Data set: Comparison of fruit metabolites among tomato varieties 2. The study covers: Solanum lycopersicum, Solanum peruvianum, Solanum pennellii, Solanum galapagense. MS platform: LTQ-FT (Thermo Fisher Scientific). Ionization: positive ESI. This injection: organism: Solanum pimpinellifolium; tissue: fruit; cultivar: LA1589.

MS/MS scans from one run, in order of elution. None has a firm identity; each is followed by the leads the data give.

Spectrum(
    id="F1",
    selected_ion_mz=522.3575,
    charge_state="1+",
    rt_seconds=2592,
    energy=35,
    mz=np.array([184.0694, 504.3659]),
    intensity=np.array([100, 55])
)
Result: Tentative composition C26H53NO7P+.

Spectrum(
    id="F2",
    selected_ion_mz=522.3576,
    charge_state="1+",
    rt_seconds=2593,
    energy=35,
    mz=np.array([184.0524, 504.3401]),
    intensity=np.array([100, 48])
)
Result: Tentative composition C26H53NO7P+. A better scan would help confirm this. Confidence 0.70.
Fragment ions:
  504.3401 C26H51NO6P+ (loss of H2O)

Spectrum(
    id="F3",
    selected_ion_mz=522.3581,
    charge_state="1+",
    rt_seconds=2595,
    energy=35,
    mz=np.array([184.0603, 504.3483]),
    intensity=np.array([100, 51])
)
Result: Tentative composition C26H53NO7P+. A better scan would help confirm this. Confidence 0.70.
Fragment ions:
  184.0603 C8H10NO4+
  504.3483 C26H51NO6P+ (loss of H2O)

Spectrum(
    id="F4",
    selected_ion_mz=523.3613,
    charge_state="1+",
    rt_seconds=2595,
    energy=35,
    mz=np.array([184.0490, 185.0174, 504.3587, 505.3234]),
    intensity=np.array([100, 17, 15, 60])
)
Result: Tentative composition C26H53NO7P+. The selected precursor is its M+1 isotope peak. Confidence 0.57.

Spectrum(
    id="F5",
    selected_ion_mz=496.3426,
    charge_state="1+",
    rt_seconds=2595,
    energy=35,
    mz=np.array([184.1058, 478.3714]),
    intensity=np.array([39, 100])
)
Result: Composition C24H51NO7P+; not identified further. A better scan would help confirm this. Some main peaks are unassigned, so the spectrum may be mixed.

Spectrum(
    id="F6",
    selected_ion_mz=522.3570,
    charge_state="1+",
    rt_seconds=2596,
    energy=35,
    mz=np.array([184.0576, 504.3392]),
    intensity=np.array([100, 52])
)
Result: Tentative composition C26H53NO7P+. A better scan would help confirm this.

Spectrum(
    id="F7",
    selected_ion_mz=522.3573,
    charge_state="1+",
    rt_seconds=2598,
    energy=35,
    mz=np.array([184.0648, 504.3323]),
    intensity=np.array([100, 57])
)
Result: Tentative composition C26H53NO7P+. A better scan would help confirm this. Confidence 0.70.

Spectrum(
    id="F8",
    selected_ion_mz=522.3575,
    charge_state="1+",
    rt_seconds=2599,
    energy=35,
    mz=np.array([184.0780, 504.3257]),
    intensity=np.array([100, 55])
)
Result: Tentative composition C26H53NO7P+. A better scan would help confirm this. Some main peaks are unassigned, so the spectrum may be mixed.

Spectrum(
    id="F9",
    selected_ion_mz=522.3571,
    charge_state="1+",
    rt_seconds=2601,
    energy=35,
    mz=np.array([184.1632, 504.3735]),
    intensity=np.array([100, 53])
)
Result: Tentative composition C26H53NO7P+. A better scan would help confirm this. Some main peaks are unassigned, so the spectrum may be mixed.

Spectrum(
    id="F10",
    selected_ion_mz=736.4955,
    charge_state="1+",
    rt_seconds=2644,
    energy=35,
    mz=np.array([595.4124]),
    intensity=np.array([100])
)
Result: Tentative composition C41H71NO8P+. A better scan would help confirm this. Confidence 0.69.
Fragment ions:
  595.4124 C34H60O6P+ (loss of C7H11NO2)

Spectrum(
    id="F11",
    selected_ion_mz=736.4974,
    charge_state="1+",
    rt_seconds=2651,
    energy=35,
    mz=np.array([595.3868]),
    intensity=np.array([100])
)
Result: Tentative composition C41H71NO8P+. A better scan would help confirm this. Some main peaks are unassigned, so the spectrum may be mixed.

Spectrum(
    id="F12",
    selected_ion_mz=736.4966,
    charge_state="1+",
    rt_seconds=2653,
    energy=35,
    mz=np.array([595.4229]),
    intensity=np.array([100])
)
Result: Tentative composition C41H71NO8P+. A better scan would help confirm this.

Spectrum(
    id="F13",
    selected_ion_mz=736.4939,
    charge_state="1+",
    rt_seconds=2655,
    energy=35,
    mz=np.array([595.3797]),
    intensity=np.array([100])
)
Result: Tentative composition C41H71NO8P+. A better scan would help confirm this. Confidence 0.69.
Fragment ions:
  595.3797 C33H56O7P+ (loss of C8H15NO)

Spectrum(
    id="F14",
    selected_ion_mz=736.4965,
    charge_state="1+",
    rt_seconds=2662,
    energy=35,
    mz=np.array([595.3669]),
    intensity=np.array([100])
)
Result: Tentative composition C41H71NO8P+. A better scan would help confirm this. Confidence 0.69.

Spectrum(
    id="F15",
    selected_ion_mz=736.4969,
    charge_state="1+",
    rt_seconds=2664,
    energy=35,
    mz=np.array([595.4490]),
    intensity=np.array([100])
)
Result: Tentative composition C41H71NO8P+. A better scan would help confirm this. Confidence 0.69.
Fragment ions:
  595.4490 C35H64O5P+ (loss of C6H7NO3)

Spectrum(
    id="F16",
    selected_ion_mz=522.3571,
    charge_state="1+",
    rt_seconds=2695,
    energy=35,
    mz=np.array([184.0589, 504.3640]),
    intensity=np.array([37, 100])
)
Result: Composition C26H53NO7P+; not identified further. A better scan would help confirm this. Some main peaks are unassigned, so the spectrum may be mixed.
